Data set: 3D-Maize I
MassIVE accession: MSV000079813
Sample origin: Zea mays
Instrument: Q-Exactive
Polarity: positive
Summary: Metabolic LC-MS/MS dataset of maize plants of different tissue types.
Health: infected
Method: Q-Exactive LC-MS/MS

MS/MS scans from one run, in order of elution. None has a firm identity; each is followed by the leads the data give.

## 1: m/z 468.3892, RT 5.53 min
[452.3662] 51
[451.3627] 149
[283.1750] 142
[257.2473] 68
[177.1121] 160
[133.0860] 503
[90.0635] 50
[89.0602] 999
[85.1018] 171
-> C24H54NO7+; most likely C24H50O7 as [M+NH4]+. No structure assigned. Likely class: Organooxygen compounds.
Possible structures for C24H50O7 [M+NH4]+ (probability): Hexaethylene glycol monododecyl ether, CCCCCCCCCCCCOCCOCCOCCOCCOCCOCCO: 38% | CCCCCCCCCCC(C)OCCOCCOCCOCCOCCOCCO (in silico): 5% | other: 57%
Fragment ions: m/z 85.1018 C6H13+ | m/z 257.2473 C16H33O2+ | m/z 283.1750 C12H27O7+ | m/z 451.3627 C24H51O7+ (NH3 lost)

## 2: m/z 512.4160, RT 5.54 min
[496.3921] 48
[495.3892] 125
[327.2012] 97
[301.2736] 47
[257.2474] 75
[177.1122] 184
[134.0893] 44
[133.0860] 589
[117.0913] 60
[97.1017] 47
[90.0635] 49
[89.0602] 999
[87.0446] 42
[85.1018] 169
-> Likely Dodecylheptaglycol, CCCCCCCCCCCCOCCOCCOCCOCCOCCOCCOCCO or a close isomer (C26H54O8, [M+NH4]+). Likely class: Organooxygen compounds.
Possible structures for C26H54O8 [M+NH4]+ (probability): Dodecylheptaglycol, CCCCCCCCCCCCOCCOCCOCCOCCOCCOCCOCCO: 70% | other: 30%
Fragment ions: m/z 85.1018 C6H13+ | m/z 87.0446 C4H7O2+ | m/z 89.0602 C4H9O2+ | m/z 97.1017 C7H13+ | m/z 117.0913 C6H13O2+ | m/z 133.0860 C6H13O3+ | m/z 177.1122 C8H17O4+ | m/z 257.2474 C16H33O2+ | m/z 327.2012 C14H31O8+ | m/z 495.3892 C26H55O8+ (NH3 lost)

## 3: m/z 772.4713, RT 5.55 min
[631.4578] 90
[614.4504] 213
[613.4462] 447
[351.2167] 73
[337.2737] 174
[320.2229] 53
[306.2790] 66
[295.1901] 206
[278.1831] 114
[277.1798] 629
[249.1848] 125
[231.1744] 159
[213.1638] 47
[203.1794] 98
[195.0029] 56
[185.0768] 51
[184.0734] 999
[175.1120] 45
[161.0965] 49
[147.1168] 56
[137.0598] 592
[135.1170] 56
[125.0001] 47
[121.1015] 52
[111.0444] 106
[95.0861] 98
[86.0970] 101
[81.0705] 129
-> Fragments with one fitting formula: 147.1168 C11H15+, 135.1170 C10H15+, 121.1015 C9H13+, 111.0444 C6H7O2+, 95.0861 C7H11+, 86.0970 C5H12N+, 81.0705 C6H9+. No formula scored well. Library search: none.

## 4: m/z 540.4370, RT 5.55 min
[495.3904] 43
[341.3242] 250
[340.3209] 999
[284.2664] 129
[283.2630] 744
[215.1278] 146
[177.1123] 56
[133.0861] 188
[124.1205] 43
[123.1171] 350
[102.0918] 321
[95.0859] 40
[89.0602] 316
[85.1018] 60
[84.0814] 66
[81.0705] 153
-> Fragments with one fitting formula: 123.1171 C9H15+, 102.0918 C5H12NO+, 89.0602 C4H9O2+, 85.1018 C6H13+, 84.0814 C5H10N+, 81.0705 C6H9+. No formula scored well. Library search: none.

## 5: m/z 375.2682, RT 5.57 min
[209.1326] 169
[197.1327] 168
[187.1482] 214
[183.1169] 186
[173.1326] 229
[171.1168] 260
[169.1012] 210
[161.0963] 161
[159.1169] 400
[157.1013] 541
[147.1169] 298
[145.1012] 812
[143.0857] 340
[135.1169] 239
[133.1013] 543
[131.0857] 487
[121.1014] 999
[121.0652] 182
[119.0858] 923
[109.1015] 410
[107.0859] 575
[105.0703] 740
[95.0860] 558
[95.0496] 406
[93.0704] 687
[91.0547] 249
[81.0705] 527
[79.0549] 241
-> Best ion formula, uncertain: C27H35O+.
Possible structures (probability): 3-hydroxy-10'-apo-alpha-carotenal, CC(C=CC=O)=CC=CC=C(C)C=CC=C(C)C=CC1C(C)=CC(O)CC1(C)C as [M+H-H2O]+: 13% | CC(C=CC=O)=CC=CC=C(C)C=CC=C(C)C=CC1C(C)=CC=CC1(C)C as [M+H]+ (in silico): 9% | other: 78%
Fragment ions: m/z 79.0549 C6H7+ | m/z 81.0705 C6H9+ | m/z 91.0547 C7H7+ | m/z 93.0704 C7H9+ | m/z 95.0496 C6H7O+ | m/z 95.0860 C7H11+ | m/z 105.0703 C8H9+ | m/z 107.0859 C8H11+ | m/z 109.1015 C8H13+ | m/z 119.0858 C9H11+ | m/z 121.0652 C8H9O+ | m/z 121.1014 C9H13+ | m/z 131.0857 C10H11+ | m/z 133.1013 C10H13+ | m/z 135.1169 C10H15+ | m/z 143.0857 C11H11+ | m/z 145.1012 C11H13+ | m/z 147.1169 C11H15+ | m/z 157.1013 C12H13+ | m/z 159.1169 C12H15+ | m/z 161.0963 C11H13O+ | m/z 169.1012 C13H13+ | m/z 171.1168 C13H15+ | m/z 173.1326 C13H17+ | m/z 183.1169 C14H15+ | m/z 187.1482 C14H19+ | m/z 197.1327 C15H17+ | m/z 209.1326 C16H17+

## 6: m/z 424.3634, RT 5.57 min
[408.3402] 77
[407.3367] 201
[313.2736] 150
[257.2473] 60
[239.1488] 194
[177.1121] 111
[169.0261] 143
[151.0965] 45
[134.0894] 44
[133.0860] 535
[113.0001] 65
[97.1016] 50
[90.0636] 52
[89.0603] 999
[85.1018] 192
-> Likely Laureth-5, CCCCCCCCCCCCOCCOCCOCCOCCOCCO or a close isomer (C22H46O6, [M+NH4]+). Likely class: Organooxygen compounds.
Possible structures for C22H46O6 [M+NH4]+ (probability): Laureth-5, CCCCCCCCCCCCOCCOCCOCCOCCOCCO: 80% | other: 20%
Fragment ions: m/z 85.1018 C6H13+ | m/z 97.1016 C7H13+ | m/z 151.0965 C6H15O4+ | m/z 239.1488 C10H23O6+ | m/z 313.2736 C19H37O3+ | m/z 407.3367 C22H47O6+ (NH3 lost)

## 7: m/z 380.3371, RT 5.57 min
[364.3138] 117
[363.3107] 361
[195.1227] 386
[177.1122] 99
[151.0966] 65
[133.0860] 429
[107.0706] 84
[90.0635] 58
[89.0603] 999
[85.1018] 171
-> Likely 3,6,9,12-Tetraoxatetracosan-1-ol, CCCCCCCCCCCCOCCOCCOCCOCCO or a close isomer (C20H42O5, [M+NH4]+). Likely class: Organooxygen compounds.
Possible structures for C20H42O5 [M+NH4]+ (probability): 3,6,9,12-Tetraoxatetracosan-1-ol, CCCCCCCCCCCCOCCOCCOCCOCCO: 82% | 2-[2-[2-[2-(3-methylundecoxy)ethoxy]ethoxy]ethoxy]ethanol, CCCCCCCCC(C)CCOCCOCCOCCOCCO: 6% | other: 12%
Fragment ions: m/z 85.1018 C6H13+ | m/z 107.0706 C4H11O3+ | m/z 151.0966 C6H15O4+ | m/z 195.1227 C8H19O5+ | m/z 363.3107 C20H43O5+ (NH3 lost)

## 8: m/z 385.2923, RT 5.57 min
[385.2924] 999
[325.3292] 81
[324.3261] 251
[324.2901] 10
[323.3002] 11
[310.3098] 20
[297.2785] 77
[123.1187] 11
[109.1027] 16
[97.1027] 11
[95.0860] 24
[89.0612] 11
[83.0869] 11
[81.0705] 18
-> The ion is C20H42NaO5+. Another ion of the same compound would help confirm this.

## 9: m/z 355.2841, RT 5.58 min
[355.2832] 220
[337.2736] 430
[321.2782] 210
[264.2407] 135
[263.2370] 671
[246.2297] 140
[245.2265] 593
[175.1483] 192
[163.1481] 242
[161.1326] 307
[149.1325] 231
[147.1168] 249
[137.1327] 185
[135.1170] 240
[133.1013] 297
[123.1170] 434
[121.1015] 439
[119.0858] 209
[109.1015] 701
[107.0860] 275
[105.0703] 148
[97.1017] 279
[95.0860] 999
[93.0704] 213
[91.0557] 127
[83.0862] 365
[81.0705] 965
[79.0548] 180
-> C21H39O4+; most likely C21H38O4 as [M+H]+. No structure assigned.
Fragment ions: m/z 79.0548 C6H7+ | m/z 81.0705 C6H9+ | m/z 83.0862 C6H11+ | m/z 93.0704 C7H9+ | m/z 95.0860 C7H11+ | m/z 97.1017 C7H13+ | m/z 105.0703 C8H9+ | m/z 107.0860 C8H11+ | m/z 109.1015 C8H13+ | m/z 119.0858 C9H11+ | m/z 121.1015 C9H13+ | m/z 123.1170 C9H15+ | m/z 133.1013 C10H13+ | m/z 135.1170 C10H15+ | m/z 137.1327 C10H17+ | m/z 147.1168 C11H15+ | m/z 149.1325 C11H17+ | m/z 161.1326 C12H17+ | m/z 163.1481 C12H19+ | m/z 175.1483 C13H19+ | m/z 245.2265 C18H29+ | m/z 263.2370 C18H31O+ (C3H8O3 lost) | m/z 337.2736 C21H37O3+ (H2O lost) | m/z 355.2832 C21H39O4+ (precursor)

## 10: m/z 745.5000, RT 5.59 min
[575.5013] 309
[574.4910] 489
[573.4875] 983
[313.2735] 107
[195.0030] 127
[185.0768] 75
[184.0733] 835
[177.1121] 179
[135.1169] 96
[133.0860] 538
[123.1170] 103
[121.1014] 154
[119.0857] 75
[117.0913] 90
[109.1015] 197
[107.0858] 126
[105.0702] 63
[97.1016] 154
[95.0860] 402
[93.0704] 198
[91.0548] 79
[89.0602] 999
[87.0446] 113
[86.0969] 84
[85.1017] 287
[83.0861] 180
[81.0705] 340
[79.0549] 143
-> Fragments with one fitting formula: 135.1169 C10H15+, 123.1170 C9H15+, 121.1014 C9H13+, 119.0857 C9H11+, 117.0913 C6H13O2+, 109.1015 C8H13+, 107.0858 C8H11+, 105.0702 C8H9+, 97.1016 C7H13+, 95.0860 C7H11+, 93.0704 C7H9+, 91.0548 C7H7+, 89.0602 C4H9O2+, 87.0446 C4H7O2+, 86.0969 C5H12N+, 85.1017 C6H13+, 83.0861 C6H11+, 81.0705 C6H9+, 79.0549 C6H7+. Tentative formulas, best first: C42H69N2O9+ 0.27. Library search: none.

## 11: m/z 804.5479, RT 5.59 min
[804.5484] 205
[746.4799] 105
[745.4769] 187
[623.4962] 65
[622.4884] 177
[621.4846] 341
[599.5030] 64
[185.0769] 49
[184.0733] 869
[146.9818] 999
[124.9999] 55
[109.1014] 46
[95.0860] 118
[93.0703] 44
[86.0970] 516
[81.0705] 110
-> C44H80NNaO8P+; most likely C44H80NO8P as [M+Na]+. No structure assigned. Likely class: Glycerophospholipids.
Fragment ions: m/z 81.0705 C6H9+ | m/z 86.0970 C5H12N+ | m/z 93.0703 C7H9+ | m/z 95.0860 C7H11+ | m/z 109.1014 C8H13+ | m/z 146.9818 C2H5NaO4P+ | m/z 745.4769 C41H71NaO8P+ (C3H9N lost) | m/z 804.5484 C44H80NNaO8P+ (precursor)

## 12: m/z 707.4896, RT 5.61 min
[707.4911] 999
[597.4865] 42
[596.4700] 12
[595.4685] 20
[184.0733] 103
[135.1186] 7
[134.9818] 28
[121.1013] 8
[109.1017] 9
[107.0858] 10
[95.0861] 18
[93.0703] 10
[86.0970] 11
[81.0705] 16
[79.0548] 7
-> Fragments with one fitting formula: 121.1013 C9H13+, 109.1017 C8H13+, 107.0858 C8H11+, 95.0861 C7H11+, 93.0703 C7H9+, 86.0970 C5H12N+, 81.0705 C6H9+, 79.0548 C6H7+. No formula scored well. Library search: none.

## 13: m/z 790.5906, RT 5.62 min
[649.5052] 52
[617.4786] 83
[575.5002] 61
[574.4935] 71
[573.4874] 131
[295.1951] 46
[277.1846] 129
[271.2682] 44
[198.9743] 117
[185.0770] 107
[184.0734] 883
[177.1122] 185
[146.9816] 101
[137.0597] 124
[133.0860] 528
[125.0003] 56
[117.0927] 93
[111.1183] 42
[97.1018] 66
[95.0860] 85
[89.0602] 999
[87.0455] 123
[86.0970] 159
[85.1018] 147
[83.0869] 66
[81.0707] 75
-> Fragments with one fitting formula: 97.1018 C7H13+, 95.0860 C7H11+, 89.0602 C4H9O2+, 86.0970 C5H12N+, 85.1018 C6H13+, 81.0707 C6H9+. No formula scored well. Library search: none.

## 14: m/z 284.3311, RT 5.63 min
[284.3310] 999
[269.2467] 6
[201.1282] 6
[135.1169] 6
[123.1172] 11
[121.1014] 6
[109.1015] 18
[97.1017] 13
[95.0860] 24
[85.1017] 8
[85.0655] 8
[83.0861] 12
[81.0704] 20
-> The ion is C19H42N+.

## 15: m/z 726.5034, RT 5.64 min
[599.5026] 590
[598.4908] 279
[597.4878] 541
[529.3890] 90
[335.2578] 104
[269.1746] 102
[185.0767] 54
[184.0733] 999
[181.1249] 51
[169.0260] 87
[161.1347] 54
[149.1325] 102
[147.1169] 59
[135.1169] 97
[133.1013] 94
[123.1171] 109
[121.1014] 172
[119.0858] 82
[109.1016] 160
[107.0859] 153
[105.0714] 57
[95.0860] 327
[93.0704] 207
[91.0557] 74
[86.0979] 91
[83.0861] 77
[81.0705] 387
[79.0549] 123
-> Best ion formula, uncertain: C38H74NNaO8P+. Another ion of the same compound would help confirm this.
Fragment ions: m/z 79.0549 C6H7+ | m/z 81.0705 C6H9+ | m/z 83.0861 C6H11+ | m/z 93.0704 C7H9+ | m/z 95.0860 C7H11+ | m/z 107.0859 C8H11+ | m/z 109.1016 C8H13+ | m/z 119.0858 C9H11+ | m/z 121.1014 C9H13+ | m/z 123.1171 C9H15+ | m/z 133.1013 C10H13+ | m/z 135.1169 C10H15+ | m/z 147.1169 C11H15+ | m/z 149.1325 C11H17+ | m/z 269.1746 C15H25O4+ | m/z 599.5026 C37H68NaO4+

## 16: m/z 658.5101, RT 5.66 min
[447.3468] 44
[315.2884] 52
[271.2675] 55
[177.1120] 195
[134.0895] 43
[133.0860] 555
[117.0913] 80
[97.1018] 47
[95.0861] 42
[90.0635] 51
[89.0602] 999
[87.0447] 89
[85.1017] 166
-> Tentatively C13-Alcohol-10-ethoxylate, CCCCCCCCCCCCCOCCOCCOCCOCCOCCOCCOCCOCCOCCOCCO or a related isomer (C33H68O11, [M+NH4]+). Likely class: Organooxygen compounds.
Possible structures for C33H68O11 [M+NH4]+ (probability): C13-Alcohol-10-ethoxylate, CCCCCCCCCCCCCOCCOCCOCCOCCOCCOCCOCCOCCOCCOCCO: 41% | CC(C)CCCCCCCCCCOCCOCCOCCOCCOCCOCCOCCOCCOCCOCCO: 5% | other: 54%
Fragment ions: m/z 85.1017 C6H13+ | m/z 87.0447 C4H7O2+ | m/z 89.0602 C4H9O2+ | m/z 95.0861 C7H11+ | m/z 97.1018 C7H13+ | m/z 117.0913 C6H13O2+ | m/z 133.0860 C6H13O3+ | m/z 177.1120 C8H17O4+

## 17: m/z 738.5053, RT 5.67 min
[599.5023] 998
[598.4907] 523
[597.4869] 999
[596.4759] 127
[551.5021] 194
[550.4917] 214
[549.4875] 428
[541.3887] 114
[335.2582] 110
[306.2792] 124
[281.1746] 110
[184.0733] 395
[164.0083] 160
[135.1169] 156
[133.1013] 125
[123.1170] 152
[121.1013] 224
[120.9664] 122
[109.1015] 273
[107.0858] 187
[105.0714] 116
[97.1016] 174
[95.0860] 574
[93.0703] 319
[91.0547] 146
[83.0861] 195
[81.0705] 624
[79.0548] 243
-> The ion is C41H73NO8P+. Likely class: Glycerophospholipids.
Fragment ions: m/z 79.0548 C6H7+ | m/z 81.0705 C6H9+ | m/z 83.0861 C6H11+ | m/z 91.0547 C7H7+ | m/z 93.0703 C7H9+ | m/z 95.0860 C7H11+ | m/z 97.1016 C7H13+ | m/z 107.0858 C8H11+ | m/z 109.1015 C8H13+ | m/z 121.1013 C9H13+ | m/z 123.1170 C9H15+ | m/z 133.1013 C10H13+ | m/z 135.1169 C10H15+ | m/z 184.0733 C5H15NO4P+ | m/z 281.1746 C16H25O4+ | m/z 306.2792 C20H36NO+ | m/z 335.2582 C21H35O3+ | m/z 549.4875 C35H65O4+ | m/z 599.5023 C39H67O4+

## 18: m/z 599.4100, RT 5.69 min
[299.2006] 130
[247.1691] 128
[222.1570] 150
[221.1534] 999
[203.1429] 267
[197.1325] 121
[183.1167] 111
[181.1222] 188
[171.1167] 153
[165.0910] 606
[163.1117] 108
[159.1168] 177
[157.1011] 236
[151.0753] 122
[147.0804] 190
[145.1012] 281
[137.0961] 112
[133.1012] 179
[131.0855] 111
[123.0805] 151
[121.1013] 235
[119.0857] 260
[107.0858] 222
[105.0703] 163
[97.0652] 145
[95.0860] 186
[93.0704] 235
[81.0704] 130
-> Best ion formula, uncertain: C40H55O4+.
Fragment ions: m/z 81.0704 C6H9+ | m/z 93.0704 C7H9+ | m/z 95.0860 C7H11+ | m/z 97.0652 C6H9O+ | m/z 105.0703 C8H9+ | m/z 107.0858 C8H11+ | m/z 119.0857 C9H11+ | m/z 121.1013 C9H13+ | m/z 123.0805 C8H11O+ | m/z 131.0855 C10H11+ | m/z 133.1012 C10H13+ | m/z 137.0961 C9H13O+ | m/z 145.1012 C11H13+ | m/z 147.0804 C10H11O+ | m/z 151.0753 C9H11O2+ | m/z 157.1011 C12H13+ | m/z 159.1168 C12H15+ | m/z 163.1117 C11H15O+ | m/z 165.0910 C10H13O2+ | m/z 171.1167 C13H15+ | m/z 181.1222 C11H17O2+ | m/z 183.1167 C14H15+ | m/z 197.1325 C15H17+ | m/z 203.1429 C14H19O+ | m/z 221.1534 C14H21O2+ | m/z 247.1691 C16H23O2+ | m/z 299.2006 C20H27O2+

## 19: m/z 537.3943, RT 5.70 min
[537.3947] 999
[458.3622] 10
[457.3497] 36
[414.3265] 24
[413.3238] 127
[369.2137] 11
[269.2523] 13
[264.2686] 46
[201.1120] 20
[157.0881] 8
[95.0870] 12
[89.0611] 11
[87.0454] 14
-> Best ion formula, uncertain: C35H53O4+. This scan alone may not settle the call.
